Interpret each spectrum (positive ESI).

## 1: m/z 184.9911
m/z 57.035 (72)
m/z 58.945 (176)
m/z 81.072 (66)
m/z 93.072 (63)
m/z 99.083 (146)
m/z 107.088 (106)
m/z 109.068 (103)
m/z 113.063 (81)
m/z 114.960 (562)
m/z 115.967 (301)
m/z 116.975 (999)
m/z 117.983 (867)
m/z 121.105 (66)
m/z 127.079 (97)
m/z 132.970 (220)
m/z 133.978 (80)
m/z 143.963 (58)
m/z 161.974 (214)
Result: Likely inorganic or metal-containing ion. Estimated probability 0.80. Elutes at 4.8 min.

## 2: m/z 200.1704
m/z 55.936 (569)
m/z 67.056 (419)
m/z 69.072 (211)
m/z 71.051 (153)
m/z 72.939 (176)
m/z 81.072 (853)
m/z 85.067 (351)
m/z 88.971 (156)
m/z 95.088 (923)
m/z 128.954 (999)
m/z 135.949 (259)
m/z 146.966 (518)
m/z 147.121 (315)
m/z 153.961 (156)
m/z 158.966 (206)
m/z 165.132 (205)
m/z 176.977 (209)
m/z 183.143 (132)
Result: Neutral losses: NH3 to 183.143, H2O + NH3 to 165.132. Elutes at 5.2 min.

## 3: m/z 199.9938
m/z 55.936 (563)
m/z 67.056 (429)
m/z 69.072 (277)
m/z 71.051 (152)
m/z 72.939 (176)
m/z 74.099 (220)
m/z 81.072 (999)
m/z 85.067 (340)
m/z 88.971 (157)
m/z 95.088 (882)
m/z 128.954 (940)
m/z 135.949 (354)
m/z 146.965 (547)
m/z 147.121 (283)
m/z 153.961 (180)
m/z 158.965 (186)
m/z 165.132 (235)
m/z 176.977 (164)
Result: Likely inorganic or metal-containing ion. A better scan would help confirm this. Estimated probability 0.78. Elutes at 5.2 min.

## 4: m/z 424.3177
m/z 59.948 (55)
m/z 79.056 (122)
m/z 81.072 (95)
m/z 95.088 (72)
m/z 101.062 (90)
m/z 107.089 (103)
m/z 126.026 (79)
m/z 131.089 (91)
m/z 145.105 (90)
m/z 245.012 (84)
m/z 353.258 (264) (C23H33N2O+)
m/z 371.268 (999) (C23H35N2O2+)
m/z 389.280 (176) (C23H37N2O3+)
m/z 415.464 (77)
Result: Best ion formula, uncertain: C23H42N3O4+. Estimated probability 0.77. Elutes at 5.4 min.

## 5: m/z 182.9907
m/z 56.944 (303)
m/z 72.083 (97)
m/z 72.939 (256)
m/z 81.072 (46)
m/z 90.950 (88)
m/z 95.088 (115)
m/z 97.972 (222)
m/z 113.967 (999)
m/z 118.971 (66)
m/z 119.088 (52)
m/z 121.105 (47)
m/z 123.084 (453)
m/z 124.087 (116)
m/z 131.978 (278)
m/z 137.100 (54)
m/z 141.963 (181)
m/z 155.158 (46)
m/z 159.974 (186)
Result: Likely inorganic or metal-containing ion. Estimated probability 0.80. Elutes at 5.4 min.

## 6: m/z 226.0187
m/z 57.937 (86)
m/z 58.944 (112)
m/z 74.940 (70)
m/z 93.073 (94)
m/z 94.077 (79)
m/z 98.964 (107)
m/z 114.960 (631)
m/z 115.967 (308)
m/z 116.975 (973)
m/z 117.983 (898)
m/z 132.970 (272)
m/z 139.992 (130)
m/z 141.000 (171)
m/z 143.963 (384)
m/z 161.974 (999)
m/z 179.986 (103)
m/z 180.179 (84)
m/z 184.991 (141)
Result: Likely inorganic or metal-containing ion. Estimated probability 0.80. Elutes at 5.6 min.

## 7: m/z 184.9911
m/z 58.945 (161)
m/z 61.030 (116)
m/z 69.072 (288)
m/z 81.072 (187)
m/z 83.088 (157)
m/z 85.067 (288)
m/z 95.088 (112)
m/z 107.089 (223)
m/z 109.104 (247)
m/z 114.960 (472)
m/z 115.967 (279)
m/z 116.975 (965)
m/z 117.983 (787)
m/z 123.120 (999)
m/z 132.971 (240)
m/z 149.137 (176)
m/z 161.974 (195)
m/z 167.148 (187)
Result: Likely inorganic or metal-containing ion. A better scan would help confirm this. Estimated probability 0.77. Elutes at 5.8 min.

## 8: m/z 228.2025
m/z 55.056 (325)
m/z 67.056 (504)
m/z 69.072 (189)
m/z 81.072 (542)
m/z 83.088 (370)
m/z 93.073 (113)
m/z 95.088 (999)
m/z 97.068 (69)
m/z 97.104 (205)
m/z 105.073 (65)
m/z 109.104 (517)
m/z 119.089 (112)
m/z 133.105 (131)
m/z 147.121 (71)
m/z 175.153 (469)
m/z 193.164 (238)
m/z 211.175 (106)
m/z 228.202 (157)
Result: Neutral losses: NH3 to 211.175, H2O + NH3 to 193.164. Elutes at 6.0 min.

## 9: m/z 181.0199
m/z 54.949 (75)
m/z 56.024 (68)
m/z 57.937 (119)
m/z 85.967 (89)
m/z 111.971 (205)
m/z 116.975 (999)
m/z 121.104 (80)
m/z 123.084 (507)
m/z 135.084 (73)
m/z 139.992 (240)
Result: Likely inorganic or metal-containing ion. Estimated probability 0.80. Elutes at 6.3 min.

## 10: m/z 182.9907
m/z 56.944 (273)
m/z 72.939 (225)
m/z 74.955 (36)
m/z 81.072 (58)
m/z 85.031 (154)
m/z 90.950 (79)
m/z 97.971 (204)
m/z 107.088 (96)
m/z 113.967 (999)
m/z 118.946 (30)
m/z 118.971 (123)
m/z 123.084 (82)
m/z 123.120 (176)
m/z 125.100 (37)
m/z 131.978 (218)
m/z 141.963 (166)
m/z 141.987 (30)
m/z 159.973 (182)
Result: Likely inorganic or metal-containing ion. Estimated probability 0.80. Elutes at 6.4 min.

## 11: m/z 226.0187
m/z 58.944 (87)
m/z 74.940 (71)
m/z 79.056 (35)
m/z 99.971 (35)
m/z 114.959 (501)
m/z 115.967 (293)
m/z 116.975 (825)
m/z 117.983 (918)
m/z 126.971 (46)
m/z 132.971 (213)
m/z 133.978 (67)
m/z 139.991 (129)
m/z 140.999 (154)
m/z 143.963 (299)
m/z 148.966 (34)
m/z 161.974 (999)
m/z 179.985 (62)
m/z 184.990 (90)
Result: Likely inorganic or metal-containing ion. Estimated probability 0.80. Elutes at 6.4 min.

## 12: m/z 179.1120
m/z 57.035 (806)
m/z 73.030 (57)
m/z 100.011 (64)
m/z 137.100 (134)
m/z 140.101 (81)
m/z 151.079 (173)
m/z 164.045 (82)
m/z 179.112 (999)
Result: Neutral losses: C2H2O to 137.100. Elutes at 6.5 min.

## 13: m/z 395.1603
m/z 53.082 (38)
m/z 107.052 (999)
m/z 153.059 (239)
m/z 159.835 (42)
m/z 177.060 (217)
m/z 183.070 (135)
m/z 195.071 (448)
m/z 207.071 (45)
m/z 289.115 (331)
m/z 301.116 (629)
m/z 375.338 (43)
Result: Candidate ion formulas, none certain: C14H27N4O7S+ (79% of fragment height). Elutes at 6.6 min.

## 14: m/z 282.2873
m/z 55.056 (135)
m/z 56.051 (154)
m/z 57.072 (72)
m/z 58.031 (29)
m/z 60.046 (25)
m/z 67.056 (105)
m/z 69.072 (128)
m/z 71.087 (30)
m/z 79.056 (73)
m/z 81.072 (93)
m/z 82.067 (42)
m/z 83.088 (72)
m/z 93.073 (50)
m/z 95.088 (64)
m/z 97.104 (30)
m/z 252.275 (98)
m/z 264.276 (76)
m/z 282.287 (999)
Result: Neutral losses: H2O to 264.276, CH2O to 252.275. Elutes at 6.7 min.

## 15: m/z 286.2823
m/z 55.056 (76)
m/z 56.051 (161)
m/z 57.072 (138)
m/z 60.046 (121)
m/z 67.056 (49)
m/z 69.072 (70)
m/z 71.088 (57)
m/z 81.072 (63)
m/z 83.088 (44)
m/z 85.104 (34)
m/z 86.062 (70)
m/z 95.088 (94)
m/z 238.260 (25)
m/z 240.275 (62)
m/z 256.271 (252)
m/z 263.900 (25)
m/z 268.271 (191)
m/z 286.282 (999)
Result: Best ion formula, uncertain: C18H37O2+. What was isolated is the M+1 isotope of that ion. Elutes at 6.7 min.

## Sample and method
Organism: Mus musculus
Acquired on: Q Exactive
Study: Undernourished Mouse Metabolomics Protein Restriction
